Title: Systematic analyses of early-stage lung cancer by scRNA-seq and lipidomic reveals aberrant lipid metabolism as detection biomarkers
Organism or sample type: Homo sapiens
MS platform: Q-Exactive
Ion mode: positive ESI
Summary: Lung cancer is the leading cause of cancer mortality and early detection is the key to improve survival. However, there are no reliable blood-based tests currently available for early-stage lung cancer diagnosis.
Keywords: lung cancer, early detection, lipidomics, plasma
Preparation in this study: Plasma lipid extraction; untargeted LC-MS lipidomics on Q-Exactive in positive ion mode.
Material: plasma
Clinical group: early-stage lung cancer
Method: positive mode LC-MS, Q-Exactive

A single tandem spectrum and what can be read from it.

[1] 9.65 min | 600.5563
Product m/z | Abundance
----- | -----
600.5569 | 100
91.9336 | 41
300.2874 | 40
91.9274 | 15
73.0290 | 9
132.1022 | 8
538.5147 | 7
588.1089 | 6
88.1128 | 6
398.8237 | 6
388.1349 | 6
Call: Tentative composition C36H74NO5+. A better scan would help confirm this.
